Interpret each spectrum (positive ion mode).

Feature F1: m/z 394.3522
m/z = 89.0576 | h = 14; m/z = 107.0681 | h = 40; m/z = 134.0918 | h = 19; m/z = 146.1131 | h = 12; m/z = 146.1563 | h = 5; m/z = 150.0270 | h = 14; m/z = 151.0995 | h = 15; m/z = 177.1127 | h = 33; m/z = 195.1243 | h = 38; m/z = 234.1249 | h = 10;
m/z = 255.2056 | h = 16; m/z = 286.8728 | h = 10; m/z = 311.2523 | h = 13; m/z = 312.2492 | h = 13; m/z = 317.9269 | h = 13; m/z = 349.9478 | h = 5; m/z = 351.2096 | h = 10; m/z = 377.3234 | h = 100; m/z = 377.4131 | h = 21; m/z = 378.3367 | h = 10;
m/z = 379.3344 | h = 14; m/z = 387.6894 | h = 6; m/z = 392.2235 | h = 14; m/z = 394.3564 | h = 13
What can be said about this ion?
The ion is C21H48NO5+. A better scan would help confirm this. RT 7.3 min.

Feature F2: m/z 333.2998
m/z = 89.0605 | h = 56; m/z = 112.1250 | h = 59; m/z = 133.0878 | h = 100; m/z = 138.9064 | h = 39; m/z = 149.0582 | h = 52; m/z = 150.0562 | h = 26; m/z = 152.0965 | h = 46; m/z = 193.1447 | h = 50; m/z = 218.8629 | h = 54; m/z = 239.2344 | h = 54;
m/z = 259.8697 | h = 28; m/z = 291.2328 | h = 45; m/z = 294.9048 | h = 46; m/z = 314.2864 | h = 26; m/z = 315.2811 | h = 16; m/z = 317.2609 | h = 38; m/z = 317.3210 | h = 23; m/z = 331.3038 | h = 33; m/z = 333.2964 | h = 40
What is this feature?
Tentative composition C19H41O4+. A better scan would help confirm this. Much of the strong signal is not assigned to this ion. RT 7.3 min.

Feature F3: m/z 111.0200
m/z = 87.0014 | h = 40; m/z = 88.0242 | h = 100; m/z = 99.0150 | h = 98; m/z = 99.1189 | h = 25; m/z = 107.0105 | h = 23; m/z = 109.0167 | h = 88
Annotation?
Tentative composition C2H8O3P+. A better scan would help confirm this. Much of the strong signal is not assigned to this ion. RT 7.3 min.

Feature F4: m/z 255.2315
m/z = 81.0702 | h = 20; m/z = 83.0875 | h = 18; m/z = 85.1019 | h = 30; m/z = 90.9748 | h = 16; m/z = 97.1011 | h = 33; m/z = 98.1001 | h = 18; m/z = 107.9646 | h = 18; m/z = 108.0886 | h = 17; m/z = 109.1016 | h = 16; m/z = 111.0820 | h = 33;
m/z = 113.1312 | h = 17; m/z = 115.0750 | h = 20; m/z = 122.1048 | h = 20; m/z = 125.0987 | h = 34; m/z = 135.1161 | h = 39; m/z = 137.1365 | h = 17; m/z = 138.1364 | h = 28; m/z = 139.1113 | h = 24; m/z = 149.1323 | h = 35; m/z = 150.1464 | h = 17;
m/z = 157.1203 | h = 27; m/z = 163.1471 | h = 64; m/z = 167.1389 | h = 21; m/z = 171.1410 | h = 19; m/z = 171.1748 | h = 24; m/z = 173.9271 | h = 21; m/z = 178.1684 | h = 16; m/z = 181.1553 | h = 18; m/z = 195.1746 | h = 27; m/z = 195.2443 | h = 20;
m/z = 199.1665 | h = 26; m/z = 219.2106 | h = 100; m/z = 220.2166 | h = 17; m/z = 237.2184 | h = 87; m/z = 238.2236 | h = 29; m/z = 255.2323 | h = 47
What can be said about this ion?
The ion is C16H31O2+. Much of the strong signal is not assigned to this ion. RT 7.4 min.

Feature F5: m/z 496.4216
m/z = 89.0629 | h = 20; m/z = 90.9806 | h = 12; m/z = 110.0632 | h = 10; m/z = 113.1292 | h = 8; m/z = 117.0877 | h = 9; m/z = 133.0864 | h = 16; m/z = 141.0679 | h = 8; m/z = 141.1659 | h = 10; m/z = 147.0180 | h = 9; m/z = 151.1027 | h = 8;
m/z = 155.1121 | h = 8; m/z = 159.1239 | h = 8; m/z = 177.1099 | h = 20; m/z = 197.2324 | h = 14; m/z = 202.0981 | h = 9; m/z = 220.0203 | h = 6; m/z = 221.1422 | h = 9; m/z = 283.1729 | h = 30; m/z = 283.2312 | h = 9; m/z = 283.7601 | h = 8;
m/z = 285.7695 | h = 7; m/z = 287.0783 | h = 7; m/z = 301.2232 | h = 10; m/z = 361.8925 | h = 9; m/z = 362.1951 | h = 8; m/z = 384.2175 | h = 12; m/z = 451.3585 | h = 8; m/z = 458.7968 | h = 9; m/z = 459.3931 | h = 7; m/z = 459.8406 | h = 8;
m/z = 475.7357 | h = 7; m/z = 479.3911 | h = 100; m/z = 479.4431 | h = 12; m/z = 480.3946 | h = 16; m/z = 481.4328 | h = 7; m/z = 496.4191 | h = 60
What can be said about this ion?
Ion C26H58NO7+, likely [M+NH4]+ of C26H54O7; structure open. Estimated probability 0.74. RT 7.6 min.
Possible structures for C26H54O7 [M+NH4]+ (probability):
- 0.45 3,6,9,12,15,18-Hexaoxadotriacontan-1-ol, CCCCCCCCCCCCCCOCCOCCOCCOCCOCCOCCO
- 0.55 other
Assigned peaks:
- 496.4191 = precursor
- 479.3911 = C26H55O7+ loss of NH3
- 451.3585 = C24H51O7+ loss of C2H7N
- 283.1729 = C12H27O7+

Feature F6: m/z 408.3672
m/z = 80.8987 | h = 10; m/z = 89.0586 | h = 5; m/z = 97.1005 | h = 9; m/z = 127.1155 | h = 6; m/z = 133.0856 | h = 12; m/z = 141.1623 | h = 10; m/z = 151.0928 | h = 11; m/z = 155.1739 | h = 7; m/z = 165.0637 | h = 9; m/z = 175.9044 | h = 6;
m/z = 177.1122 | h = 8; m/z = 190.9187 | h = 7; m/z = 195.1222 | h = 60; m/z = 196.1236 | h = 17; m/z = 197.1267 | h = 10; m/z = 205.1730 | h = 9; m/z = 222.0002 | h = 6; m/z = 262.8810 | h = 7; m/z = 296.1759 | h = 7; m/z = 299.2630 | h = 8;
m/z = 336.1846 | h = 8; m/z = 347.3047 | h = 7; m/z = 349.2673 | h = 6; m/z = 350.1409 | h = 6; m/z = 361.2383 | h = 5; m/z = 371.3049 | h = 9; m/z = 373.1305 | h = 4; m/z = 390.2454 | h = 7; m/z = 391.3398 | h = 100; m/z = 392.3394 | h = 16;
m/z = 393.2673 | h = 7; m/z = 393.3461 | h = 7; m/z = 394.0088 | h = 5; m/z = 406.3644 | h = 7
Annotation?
Tentative composition C22H50NO5+. Estimated probability 0.57. RT 7.6 min.
Possible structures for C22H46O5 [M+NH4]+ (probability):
- 0.38 2-[2-[2-(2-tetradecoxyethoxy)ethoxy]ethoxy]ethanol, CCCCCCCCCCCCCCOCCOCCOCCOCCO
- 0.62 other
Assigned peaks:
- 392.3394 = C21H46NO5+ loss of CH4
- 391.3398 = C22H47O5+ loss of NH3
- 195.1222 = C8H19O5+
- 141.1623 = C10H21+
- 97.1005 = C7H13+

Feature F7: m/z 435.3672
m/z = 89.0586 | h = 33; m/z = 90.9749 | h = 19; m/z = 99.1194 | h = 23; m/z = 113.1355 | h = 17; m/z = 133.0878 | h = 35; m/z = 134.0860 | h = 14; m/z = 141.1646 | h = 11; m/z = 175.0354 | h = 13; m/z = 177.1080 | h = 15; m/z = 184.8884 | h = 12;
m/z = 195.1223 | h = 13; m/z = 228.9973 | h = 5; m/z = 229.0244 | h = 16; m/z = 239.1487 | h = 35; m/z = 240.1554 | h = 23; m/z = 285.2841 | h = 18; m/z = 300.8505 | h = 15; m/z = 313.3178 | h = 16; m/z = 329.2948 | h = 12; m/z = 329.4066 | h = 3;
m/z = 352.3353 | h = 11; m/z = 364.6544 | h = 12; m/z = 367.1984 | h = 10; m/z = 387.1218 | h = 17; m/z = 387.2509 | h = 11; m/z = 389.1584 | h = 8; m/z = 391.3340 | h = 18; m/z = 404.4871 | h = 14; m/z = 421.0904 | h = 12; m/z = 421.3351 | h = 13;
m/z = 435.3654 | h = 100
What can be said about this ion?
Ion C24H51O6+, likely [M+H]+ of C24H50O6; structure open. Much of the strong signal is not assigned to this ion. RT 7.6 min.

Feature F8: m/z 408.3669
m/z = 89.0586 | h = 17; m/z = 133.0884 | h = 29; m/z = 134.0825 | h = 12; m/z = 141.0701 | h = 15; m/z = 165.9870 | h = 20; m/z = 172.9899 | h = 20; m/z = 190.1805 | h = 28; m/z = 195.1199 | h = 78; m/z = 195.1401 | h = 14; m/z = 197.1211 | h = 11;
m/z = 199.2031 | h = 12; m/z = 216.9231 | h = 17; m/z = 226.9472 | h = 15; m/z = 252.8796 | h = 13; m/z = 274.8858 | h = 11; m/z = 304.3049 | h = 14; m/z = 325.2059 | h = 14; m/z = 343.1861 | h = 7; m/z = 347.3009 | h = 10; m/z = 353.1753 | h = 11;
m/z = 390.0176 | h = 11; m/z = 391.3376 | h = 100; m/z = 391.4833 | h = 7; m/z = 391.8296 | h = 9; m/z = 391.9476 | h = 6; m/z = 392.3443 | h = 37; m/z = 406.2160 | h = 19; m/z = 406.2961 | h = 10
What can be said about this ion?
Tentative composition C22H50NO5+. A better scan would help confirm this. Much of the strong signal is not assigned to this ion. RT 7.7 min.

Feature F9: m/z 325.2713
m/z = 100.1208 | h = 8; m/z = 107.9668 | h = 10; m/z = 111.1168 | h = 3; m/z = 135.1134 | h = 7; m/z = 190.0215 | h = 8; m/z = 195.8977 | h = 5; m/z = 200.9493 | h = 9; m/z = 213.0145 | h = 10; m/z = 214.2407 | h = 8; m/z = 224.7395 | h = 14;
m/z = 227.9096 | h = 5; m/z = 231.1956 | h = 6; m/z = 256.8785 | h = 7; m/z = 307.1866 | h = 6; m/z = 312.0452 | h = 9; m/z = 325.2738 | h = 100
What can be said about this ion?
Tentative composition C20H37O3+. A better scan would help confirm this. RT 7.7 min.

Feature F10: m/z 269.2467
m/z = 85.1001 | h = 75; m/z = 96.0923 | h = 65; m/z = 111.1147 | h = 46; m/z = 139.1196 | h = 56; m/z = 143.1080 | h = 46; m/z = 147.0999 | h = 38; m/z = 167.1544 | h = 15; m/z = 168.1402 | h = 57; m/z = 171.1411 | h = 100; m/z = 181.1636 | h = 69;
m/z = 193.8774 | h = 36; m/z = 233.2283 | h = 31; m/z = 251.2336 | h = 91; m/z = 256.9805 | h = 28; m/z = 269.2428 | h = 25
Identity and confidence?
Tentative composition C17H33O2+. Much of the strong signal is not assigned to this ion. RT 7.7 min.

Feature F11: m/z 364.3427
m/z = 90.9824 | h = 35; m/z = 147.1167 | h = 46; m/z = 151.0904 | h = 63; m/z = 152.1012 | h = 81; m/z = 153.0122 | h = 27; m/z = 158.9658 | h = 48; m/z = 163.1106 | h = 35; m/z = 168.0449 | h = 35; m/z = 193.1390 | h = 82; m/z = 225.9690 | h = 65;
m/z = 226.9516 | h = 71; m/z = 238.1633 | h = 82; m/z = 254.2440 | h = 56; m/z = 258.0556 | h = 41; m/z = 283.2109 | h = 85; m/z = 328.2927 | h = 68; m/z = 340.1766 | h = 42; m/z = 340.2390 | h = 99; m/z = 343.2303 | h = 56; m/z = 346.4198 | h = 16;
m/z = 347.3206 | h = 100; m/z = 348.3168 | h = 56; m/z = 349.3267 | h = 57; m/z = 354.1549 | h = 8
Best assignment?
Tentative composition C20H46NO4+. A better scan would help confirm this. Much of the strong signal is not assigned to this ion. RT 7.7 min.

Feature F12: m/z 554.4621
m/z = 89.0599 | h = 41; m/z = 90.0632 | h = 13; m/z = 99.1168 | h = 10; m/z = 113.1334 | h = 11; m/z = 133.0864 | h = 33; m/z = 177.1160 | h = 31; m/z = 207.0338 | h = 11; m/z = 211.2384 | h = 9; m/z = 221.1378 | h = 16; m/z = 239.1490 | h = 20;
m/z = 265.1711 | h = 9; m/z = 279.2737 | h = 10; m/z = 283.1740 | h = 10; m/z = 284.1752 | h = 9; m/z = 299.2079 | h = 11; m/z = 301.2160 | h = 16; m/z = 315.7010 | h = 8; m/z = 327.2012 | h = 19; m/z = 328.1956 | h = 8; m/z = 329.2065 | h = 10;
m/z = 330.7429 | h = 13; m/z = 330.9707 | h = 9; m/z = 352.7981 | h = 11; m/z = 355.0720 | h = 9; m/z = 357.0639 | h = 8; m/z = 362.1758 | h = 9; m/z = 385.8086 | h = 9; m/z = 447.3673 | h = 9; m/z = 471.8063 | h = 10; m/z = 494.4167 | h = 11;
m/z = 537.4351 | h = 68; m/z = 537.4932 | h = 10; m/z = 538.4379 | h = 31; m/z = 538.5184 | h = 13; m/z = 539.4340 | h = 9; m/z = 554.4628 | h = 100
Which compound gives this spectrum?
Tentative composition C29H64NO8+. Another ion of the same compound would help confirm this. Estimated probability 0.58. RT 7.9 min.
Assigned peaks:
- 554.4628 = precursor
- 537.4351 = C29H61O8+ loss of NH3
- 328.1956 = C13H30NO8+
- 327.2012 = C14H31O8+
- 301.2160 = C20H29O2+
- 283.1740 = C12H27O7+
- 239.1490 = C10H23O6+
- 113.1334 = C8H17+
- 99.1168 = C7H15+

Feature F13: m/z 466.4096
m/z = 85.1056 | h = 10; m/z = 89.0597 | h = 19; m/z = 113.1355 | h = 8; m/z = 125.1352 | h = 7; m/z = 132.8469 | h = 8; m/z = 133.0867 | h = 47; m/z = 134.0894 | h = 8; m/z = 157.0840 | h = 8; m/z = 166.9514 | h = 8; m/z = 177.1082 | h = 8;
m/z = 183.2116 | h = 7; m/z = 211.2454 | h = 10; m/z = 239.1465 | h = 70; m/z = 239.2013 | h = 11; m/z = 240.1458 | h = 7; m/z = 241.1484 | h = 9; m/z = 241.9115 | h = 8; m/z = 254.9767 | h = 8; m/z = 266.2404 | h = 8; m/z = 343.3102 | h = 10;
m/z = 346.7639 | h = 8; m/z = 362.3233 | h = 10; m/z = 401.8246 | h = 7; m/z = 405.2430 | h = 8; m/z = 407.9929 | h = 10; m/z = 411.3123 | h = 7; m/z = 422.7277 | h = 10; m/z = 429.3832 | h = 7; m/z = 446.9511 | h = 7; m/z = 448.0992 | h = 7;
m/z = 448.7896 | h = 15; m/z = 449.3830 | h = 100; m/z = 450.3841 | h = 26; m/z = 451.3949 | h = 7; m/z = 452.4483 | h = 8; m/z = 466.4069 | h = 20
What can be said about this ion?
Tentative composition C25H56NO6+. Another ion of the same compound would help confirm this. Estimated probability 0.82. RT 7.9 min.
Assigned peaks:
- 466.4069 = precursor
- 449.3830 = C25H53O6+ loss of NH3
- 362.3233 = C20H44NO4+
- 240.1458 = C9H22NO6+
- 239.2013 = C15H27O2+
- 239.1465 = C10H23O6+
- 183.2116 = C13H27+

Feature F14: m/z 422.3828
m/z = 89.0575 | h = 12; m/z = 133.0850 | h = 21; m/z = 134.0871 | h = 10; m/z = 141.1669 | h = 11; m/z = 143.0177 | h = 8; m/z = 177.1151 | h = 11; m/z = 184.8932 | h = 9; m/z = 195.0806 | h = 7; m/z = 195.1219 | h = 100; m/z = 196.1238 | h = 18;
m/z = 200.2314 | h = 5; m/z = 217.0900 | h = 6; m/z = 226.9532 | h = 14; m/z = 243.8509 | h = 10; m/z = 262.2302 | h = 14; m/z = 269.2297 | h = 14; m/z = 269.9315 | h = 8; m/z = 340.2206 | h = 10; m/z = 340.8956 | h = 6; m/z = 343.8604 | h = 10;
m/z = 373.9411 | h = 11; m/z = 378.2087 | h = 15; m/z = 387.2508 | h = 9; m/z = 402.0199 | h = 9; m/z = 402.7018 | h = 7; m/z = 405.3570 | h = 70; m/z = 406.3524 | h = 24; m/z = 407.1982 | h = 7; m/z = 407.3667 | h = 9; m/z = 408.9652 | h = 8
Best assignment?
Tentative composition C23H52NO5+. Estimated probability 0.74. RT 7.9 min.
Assigned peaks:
- 406.3524 = C22H48NO5+ loss of CH4
- 405.3570 = C23H49O5+ loss of NH3
- 195.1219 = C8H19O5+

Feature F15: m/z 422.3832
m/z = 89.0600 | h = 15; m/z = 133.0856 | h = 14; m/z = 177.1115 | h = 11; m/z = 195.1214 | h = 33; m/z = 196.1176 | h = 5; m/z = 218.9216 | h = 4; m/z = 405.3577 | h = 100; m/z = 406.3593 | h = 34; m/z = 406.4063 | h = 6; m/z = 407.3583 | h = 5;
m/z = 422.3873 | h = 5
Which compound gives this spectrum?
Tentative composition C23H52NO5+. A better scan would help confirm this. Estimated probability 0.72. RT 8.0 min.
Possible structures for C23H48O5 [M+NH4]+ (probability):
- 0.24 2-[2-[2-(2-pentadecoxyethoxy)ethoxy]ethoxy]ethanol, CCCCCCCCCCCCCCCOCCOCCOCCOCCO
- 0.76 other
Assigned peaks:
- 422.3873 = precursor
- 405.3577 = C23H49O5+ loss of NH3
- 196.1176 = C7H18NO5+
- 195.1214 = C8H19O5+

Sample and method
Organism: Homo sapiens
Instrument: maXis
Study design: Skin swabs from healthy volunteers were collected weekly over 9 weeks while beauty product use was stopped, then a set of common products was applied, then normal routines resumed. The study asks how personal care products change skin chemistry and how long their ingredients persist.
Sample metadata: time: week 1.5; material: skin swab, Armpit; method: C18 positive ESI, maXis Q-TOF; clinical group: healthy; treatment: no beauty products
Project: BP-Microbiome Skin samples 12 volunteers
